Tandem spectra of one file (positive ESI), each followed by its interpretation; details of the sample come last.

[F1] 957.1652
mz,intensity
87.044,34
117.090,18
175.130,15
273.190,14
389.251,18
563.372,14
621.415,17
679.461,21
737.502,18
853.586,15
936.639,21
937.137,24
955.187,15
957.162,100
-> Low-mass fragments fit 87.044 C4H7O2+. Formula: undetermined. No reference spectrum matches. tR 9.8 min.

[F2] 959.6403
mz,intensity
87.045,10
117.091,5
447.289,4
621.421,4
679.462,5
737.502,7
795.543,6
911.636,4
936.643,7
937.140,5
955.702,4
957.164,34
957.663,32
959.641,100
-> Precursor loses CH4S to 911.636. Low-mass fragments fit 117.091 C6H13O2+, 87.045 C4H7O2+. Formula: undetermined. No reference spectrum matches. tR 9.9 min.

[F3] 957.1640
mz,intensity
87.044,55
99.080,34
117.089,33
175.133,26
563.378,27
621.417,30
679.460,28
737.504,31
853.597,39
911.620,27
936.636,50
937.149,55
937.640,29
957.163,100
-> Low-mass fragments fit 87.044 C4H7O2+. Formula: undetermined. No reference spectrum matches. tR 9.9 min.

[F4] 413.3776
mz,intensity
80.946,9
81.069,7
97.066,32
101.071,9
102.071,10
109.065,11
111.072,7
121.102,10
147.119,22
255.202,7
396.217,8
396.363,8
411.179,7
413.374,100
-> C29H49O+; most likely C29H48O as [M+H]+. No structure assigned. tR 9.9 min.

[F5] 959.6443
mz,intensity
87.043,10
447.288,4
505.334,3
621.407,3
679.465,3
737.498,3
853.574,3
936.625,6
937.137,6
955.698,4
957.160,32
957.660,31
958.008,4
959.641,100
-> Low-mass fragments fit 87.043 C4H7O2+. Formula: undetermined. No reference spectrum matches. tR 9.9 min.

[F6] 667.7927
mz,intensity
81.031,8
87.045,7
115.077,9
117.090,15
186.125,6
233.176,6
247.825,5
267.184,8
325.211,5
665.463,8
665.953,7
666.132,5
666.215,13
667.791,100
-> Likely inorganic or metal-containing ion. A better scan would help confirm this. Estimated probability 0.67. tR 9.9 min.

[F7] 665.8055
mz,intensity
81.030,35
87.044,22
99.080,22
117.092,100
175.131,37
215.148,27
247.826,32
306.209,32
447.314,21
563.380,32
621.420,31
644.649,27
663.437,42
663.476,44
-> Likely inorganic or metal-containing ion. A better scan would help confirm this. Estimated probability 0.76. tR 9.9 min.

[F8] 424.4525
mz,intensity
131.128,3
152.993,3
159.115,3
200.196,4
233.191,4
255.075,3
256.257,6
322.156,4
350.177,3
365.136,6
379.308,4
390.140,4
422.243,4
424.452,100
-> Ion formula probably C28H58NO+. A better scan would help confirm this. tR 9.9 min.

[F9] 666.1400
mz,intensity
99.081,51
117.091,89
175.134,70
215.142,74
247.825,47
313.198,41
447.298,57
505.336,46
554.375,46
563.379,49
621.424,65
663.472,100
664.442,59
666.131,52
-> Likely inorganic or metal-containing ion. A better scan would help confirm this. Estimated probability 0.78. tR 9.9 min.

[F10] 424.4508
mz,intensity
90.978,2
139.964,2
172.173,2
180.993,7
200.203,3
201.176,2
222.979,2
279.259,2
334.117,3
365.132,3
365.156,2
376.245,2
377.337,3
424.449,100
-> Ion formula probably C28H58NO+. A better scan would help confirm this. tR 9.9 min.

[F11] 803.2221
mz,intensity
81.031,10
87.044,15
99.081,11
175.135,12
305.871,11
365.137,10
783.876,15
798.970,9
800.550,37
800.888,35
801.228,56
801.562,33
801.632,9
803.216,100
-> Low-mass fragments fit 99.081 C6H11O+, 87.044 C4H7O2+. Formula: undetermined. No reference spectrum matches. tR 10.2 min.

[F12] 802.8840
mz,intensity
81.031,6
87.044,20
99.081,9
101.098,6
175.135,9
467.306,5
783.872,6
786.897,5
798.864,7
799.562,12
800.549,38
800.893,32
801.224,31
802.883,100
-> Low-mass fragments fit 99.081 C6H11O+, 87.044 C4H7O2+. Formula: undetermined. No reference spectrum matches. tR 10.2 min.

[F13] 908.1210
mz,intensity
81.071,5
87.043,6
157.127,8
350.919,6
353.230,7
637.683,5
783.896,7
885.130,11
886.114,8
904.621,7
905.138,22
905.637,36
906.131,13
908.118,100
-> Low-mass fragments fit 87.043 C4H7O2+, 81.071 C6H9+. Formula: undetermined. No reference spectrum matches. tR 10.2 min.

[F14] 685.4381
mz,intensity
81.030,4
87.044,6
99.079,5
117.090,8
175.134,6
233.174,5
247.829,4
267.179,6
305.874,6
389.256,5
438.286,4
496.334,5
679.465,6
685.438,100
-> Ion formula probably C42H63NaO4P+. This ion alone may not settle the call. tR 10.2 min.

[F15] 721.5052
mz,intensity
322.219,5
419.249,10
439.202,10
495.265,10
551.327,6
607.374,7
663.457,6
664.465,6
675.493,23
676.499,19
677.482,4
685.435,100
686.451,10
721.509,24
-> Ion formula probably C44H70N2O4P+. This ion alone may not settle the call. Much of the strong signal is not assigned to this ion. tR 10.2 min.

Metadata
Species: Homo sapiens
Instrument: maXis
Sample: material: feces
Title: Danone fermentation study
Accession: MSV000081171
